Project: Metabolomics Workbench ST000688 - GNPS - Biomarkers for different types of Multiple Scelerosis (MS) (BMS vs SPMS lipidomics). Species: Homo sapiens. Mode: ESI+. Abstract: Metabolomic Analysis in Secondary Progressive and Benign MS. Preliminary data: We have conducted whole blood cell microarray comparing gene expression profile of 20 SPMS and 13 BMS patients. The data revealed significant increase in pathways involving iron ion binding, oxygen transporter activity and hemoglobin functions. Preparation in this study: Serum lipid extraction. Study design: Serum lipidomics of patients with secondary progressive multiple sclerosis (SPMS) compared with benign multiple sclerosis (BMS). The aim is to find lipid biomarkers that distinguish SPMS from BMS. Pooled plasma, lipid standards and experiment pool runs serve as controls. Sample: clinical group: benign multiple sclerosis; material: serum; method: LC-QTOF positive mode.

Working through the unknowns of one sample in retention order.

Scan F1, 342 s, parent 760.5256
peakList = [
    (86.0973, 20),
    (125.0003, 27),
    (184.0723, 848),
    (185.0739, 35),
    (186.0766, 33),
    (522.3521, 53),
    (555.4782, 48, "C37H63O3+"),
    (570.4557, 17),
    (571.4693, 30),
    (575.5095, 26),
    (577.4601, 185),
    (619.4763, 25),
    (619.5257, 18),
    (701.4508, 250, "C39H67NaO7P+ (C3H9N lost)"),
    (730.5413, 44),
    (752.5137, 59),
    (760.5248, 999, "C42H76NNaO7P+ (precursor)")
]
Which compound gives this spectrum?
Tentative composition C42H76NNaO7P+. Likely class: Glycerophospholipids.

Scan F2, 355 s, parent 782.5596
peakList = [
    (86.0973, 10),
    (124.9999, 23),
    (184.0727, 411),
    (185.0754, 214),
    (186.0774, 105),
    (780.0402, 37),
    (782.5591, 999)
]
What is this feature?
Probably PC 36:5, C44H78NO8P, as [M+H]+. What was isolated is the M+2 isotope of that ion.

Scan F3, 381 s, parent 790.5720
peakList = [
    (184.0729, 240, "C5H15NO4P+"),
    (605.5464, 15, "C39H73O4+"),
    (649.5173, 320),
    (790.5720, 999, "C46H81NO7P+ (precursor)")
]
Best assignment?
Probably PC O-38:7, C46H80NO7P, as [M+H]+.

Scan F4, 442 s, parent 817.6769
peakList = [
    (125.0001, 24, "C2H6O4P+"),
    (166.0636, 15),
    (184.0727, 494, "C5H15NO4P+"),
    (447.3343, 13),
    (465.3420, 70, "C23H50N2O5P+"),
    (584.5764, 12),
    (602.5675, 12),
    (602.5880, 44, "C40H76NO2+"),
    (610.5912, 38),
    (628.6071, 34),
    (629.5957, 12),
    (634.6097, 57, "C41H80NO3+"),
    (758.5104, 26),
    (758.6032, 114, "C43H85NO7P+ (C3H9N lost)"),
    (764.5293, 24),
    (788.0938, 35),
    (788.6021, 21),
    (793.6617, 15),
    (799.6656, 19),
    (811.5932, 16),
    (811.6653, 58),
    (817.6753, 999, "C46H94N2O7P+ (precursor)")
]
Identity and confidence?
A weak lead: SM 41:1;O3, C46H93N2O7P, [M+H]+. A better scan would help confirm this.

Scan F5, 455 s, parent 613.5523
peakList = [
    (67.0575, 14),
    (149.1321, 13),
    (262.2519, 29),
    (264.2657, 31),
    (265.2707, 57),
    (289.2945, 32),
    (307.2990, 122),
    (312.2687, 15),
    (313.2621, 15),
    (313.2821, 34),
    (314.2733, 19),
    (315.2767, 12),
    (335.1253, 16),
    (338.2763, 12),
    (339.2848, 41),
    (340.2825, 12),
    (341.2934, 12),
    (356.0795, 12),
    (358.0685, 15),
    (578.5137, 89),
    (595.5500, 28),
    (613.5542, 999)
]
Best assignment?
Precursor loses H2O + NH3 to 578.5137. Low-mass fragments fit 149.1321 C11H17+.

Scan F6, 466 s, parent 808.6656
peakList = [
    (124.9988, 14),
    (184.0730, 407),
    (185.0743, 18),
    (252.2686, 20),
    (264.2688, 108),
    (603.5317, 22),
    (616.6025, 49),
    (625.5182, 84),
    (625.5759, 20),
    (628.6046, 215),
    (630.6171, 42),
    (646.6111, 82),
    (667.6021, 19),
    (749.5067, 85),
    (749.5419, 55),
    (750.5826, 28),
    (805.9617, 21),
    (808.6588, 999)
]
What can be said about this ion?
Precursor loses C6H10O5 to 646.6111, C6H12O6 to 628.6046.

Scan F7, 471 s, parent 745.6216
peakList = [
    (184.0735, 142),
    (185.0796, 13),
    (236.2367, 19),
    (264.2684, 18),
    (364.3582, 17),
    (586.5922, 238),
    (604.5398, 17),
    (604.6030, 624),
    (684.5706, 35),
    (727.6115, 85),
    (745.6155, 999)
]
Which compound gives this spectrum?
Precursor loses H2O to 727.6115, C2H8NO4P to 604.6030. Tentative formulas, best first: C42H86N2O6P+ (score 0.84, explains 97%). Top candidate: [M+H]+ of C42H85N2O6P. Assuming C42H86N2O6P+: fragment formulas: 727.6115 C42H84N2O5P+, 684.5706 C40H79NO5P+, 604.6030 C40H78NO2+, 586.5922 C40H76NO+, 184.0735 C5H15NO4P+.

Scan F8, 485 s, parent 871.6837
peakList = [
    (71.0740, 5),
    (86.0987, 25),
    (184.0725, 53, "C5H15NO4P+"),
    (198.0867, 24),
    (630.6182, 6),
    (652.6012, 181),
    (666.5880, 12),
    (688.5756, 19),
    (776.5950, 143, "C46H83NO6P+ (C3H13NO2 lost)"),
    (776.6418, 14),
    (788.6066, 15),
    (800.6129, 90, "C45H87NO8P+ (C4H9N lost)"),
    (811.6605, 22, "C48H92O7P+ (CH4N2O lost)"),
    (812.5640, 91),
    (813.6136, 6),
    (813.6862, 183, "C47H94N2O6P+ (C2H2O2 lost)"),
    (821.1569, 8),
    (823.6704, 11, "C48H92N2O6P+ (CH4O2 lost)"),
    (835.6697, 79, "C49H92N2O6P+ (2 H2O lost)"),
    (842.1476, 5),
    (871.6893, 999, "C49H96N2O8P+ (precursor)")
]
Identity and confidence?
Tentative composition C49H96N2O8P+.

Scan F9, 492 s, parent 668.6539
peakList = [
    (264.2679, 35, "C18H34N+"),
    (265.2520, 13),
    (282.2784, 44, "C18H36NO+"),
    (283.2614, 11),
    (300.2885, 38, "C18H38NO2+"),
    (311.2930, 18, "C20H39O2+"),
    (318.2993, 20, "C18H40NO3+"),
    (368.3874, 20, "C24H50NO+"),
    (632.6318, 58, "C42H82NO2+ (2 H2O lost)"),
    (650.6424, 429, "C42H84NO3+ (H2O lost)"),
    (668.6517, 999, "C42H86NO4+ (precursor)")
]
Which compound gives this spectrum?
A weak lead: Cer 42:0;O3, C42H85NO4, [M+H]+.

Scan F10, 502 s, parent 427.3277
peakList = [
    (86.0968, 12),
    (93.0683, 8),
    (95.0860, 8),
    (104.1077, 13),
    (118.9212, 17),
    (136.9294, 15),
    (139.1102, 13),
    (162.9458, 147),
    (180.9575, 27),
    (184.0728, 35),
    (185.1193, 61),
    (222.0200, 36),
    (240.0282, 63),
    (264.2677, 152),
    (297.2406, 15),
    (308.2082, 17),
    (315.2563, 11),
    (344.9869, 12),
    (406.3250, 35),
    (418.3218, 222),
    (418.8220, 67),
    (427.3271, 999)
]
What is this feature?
Low-mass fragments fit 104.1077 C5H14NO+, 86.0968 C5H12N+.

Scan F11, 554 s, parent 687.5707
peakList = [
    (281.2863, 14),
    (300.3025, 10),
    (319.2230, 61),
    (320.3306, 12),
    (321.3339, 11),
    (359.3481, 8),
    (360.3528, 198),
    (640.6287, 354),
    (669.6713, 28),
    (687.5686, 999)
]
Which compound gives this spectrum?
Tentative composition C47H75O3+. This ion alone may not settle the call.

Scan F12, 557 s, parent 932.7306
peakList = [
    (184.0717, 23),
    (267.2136, 12),
    (337.2727, 54, "C21H37O3+"),
    (339.2909, 19),
    (587.4647, 11),
    (597.4929, 17),
    (613.4814, 86, "C39H65O5+"),
    (619.4765, 23),
    (621.4857, 516, "C41H65O4+"),
    (623.5026, 197, "C41H67O4+"),
    (635.4695, 14),
    (647.4993, 13),
    (897.7089, 14),
    (915.7051, 157, "C59H95O7+ (NH3 lost)"),
    (929.7445, 15),
    (932.7349, 999, "C59H98NO7+ (precursor)")
]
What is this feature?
Tentative composition C59H98NO7+.

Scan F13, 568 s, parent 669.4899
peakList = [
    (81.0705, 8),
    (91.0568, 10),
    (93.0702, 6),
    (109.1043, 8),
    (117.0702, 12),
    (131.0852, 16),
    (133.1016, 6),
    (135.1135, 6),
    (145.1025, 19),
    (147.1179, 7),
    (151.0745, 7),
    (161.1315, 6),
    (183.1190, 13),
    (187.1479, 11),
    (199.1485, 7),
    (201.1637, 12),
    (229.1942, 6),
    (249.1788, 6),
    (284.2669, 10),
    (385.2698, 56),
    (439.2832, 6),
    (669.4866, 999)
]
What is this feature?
Low-mass fragments fit 133.1016 C10H13+, 131.0852 C10H11+, 117.0702 C9H9+, 93.0702 C7H9+, 81.0705 C6H9+.

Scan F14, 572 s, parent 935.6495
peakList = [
    (339.2888, 49, "C21H39O3+"),
    (340.2934, 29),
    (600.5061, 18),
    (615.4960, 23),
    (616.5026, 53),
    (617.4561, 14),
    (621.4922, 25),
    (622.4910, 25),
    (623.5043, 178),
    (624.5068, 359),
    (625.5226, 21, "C41H69O4+"),
    (626.5256, 33),
    (636.4761, 12),
    (647.4969, 19),
    (648.5094, 43),
    (649.5168, 11),
    (791.5495, 11),
    (875.6384, 11),
    (918.7275, 122),
    (919.6690, 106),
    (919.7232, 13),
    (935.6549, 999, "C59H92KO6+ (precursor)")
]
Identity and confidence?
Tentative composition C59H92KO6+.

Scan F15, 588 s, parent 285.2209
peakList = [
    (81.0701, 39, "C6H9+"),
    (115.0519, 42),
    (117.0707, 81, "C9H9+"),
    (128.0651, 50),
    (129.0700, 41, "C10H9+"),
    (131.0841, 166),
    (133.1003, 52, "C10H13+"),
    (143.0856, 66, "C11H11+"),
    (145.0997, 86),
    (147.1158, 48, "C11H15+"),
    (157.1000, 43),
    (159.1183, 83),
    (169.1005, 60, "C13H13+"),
    (171.1159, 61, "C13H15+"),
    (173.1324, 59, "C13H17+"),
    (185.1340, 78),
    (187.1472, 54, "C14H19+ (C6H10O lost)"),
    (199.1486, 82, "C15H19+ (C5H10O lost)"),
    (201.1628, 415, "C15H21+ (C5H8O lost)"),
    (225.1619, 64),
    (267.2095, 350, "C20H27+ (H2O lost)"),
    (285.2211, 999, "C20H29O+ (precursor)")
]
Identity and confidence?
A weak lead: FA 20:5, C20H30O2, [M+H-H2O]+.

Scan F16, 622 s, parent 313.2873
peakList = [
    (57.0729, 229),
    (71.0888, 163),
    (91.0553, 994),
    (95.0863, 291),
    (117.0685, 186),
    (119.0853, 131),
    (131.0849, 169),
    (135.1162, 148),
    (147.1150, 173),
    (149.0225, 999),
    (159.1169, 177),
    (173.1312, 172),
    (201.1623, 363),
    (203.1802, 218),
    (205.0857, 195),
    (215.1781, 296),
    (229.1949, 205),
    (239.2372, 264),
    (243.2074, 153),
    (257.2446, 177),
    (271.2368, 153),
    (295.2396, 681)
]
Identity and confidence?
Low-mass fragments fit 159.1169 C12H15+, 135.1162 C10H15+, 131.0849 C10H11+, 119.0853 C9H11+, 95.0863 C7H11+.

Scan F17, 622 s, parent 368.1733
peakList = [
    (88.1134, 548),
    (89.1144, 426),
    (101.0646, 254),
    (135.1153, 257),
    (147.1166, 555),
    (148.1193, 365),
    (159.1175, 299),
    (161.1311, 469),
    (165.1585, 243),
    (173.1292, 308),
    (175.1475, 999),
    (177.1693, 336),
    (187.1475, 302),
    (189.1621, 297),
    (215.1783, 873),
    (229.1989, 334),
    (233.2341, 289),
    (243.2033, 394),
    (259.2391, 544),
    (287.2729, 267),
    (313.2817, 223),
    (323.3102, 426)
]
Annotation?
Low-mass fragments fit 159.1175 C12H15+, 147.1166 C11H15+.

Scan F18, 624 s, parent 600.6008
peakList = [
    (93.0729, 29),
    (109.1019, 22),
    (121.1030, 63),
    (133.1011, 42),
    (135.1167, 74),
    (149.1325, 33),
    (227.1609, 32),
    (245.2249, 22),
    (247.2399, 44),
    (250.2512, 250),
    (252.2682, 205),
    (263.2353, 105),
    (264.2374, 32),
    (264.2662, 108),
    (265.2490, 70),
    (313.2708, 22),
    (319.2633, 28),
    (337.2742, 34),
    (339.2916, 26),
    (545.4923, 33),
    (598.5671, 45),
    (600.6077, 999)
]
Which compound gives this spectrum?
Low-mass fragments fit 149.1325 C11H17+, 135.1167 C10H15+, 133.1011 C10H13+, 109.1019 C8H13+.

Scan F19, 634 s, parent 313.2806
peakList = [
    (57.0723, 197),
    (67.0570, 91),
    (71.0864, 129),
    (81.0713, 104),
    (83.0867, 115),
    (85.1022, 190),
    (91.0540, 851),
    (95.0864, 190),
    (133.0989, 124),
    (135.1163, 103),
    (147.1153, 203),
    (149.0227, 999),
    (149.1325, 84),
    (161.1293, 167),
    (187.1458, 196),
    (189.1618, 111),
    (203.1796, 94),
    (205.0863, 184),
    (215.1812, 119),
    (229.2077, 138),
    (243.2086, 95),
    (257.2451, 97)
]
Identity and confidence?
Low-mass fragments fit 95.0864 C7H11+, 91.0540 C7H7+, 71.0864 C5H11+. Possible markers: 91.0540 (benzyl or tropylium).

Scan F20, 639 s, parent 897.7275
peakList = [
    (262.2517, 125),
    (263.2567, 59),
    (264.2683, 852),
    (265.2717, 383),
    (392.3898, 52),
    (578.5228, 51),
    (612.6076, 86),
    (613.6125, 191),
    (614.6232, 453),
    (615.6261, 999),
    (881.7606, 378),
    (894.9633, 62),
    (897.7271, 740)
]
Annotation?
Tentative composition C55H102KO6+. This ion alone may not settle the call.

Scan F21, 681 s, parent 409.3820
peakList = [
    (95.0859, 37, "C7H11+"),
    (107.0856, 36, "C8H11+"),
    (109.1017, 43, "C8H13+"),
    (119.0847, 28, "C9H11+"),
    (121.1010, 52, "C9H13+"),
    (123.1176, 28, "C9H15+"),
    (133.1012, 31, "C10H13+"),
    (135.1168, 59, "C10H15+"),
    (147.1158, 56, "C11H15+"),
    (149.0228, 55),
    (149.1316, 88, "C11H17+"),
    (150.0246, 29),
    (161.1325, 40, "C12H17+"),
    (163.1472, 42, "C12H19+"),
    (177.1635, 68, "C13H21+"),
    (189.1628, 27, "C14H21+"),
    (191.1791, 116, "C14H23+"),
    (203.1790, 102, "C15H23+"),
    (205.1947, 35, "C15H25+"),
    (217.1935, 72),
    (231.2108, 33, "C17H27+"),
    (409.3825, 999, "C30H49+ (precursor)")
]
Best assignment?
Tentative composition C30H49+. This spectrum alone may not be enough to confirm it.

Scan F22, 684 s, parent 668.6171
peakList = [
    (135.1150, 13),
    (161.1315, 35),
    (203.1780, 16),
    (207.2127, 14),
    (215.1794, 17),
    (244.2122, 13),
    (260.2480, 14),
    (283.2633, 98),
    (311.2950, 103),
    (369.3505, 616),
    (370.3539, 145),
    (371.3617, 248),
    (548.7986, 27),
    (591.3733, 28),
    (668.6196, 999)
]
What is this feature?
Tentative composition C41H82NO5+. This spectrum alone may not be enough to confirm it.
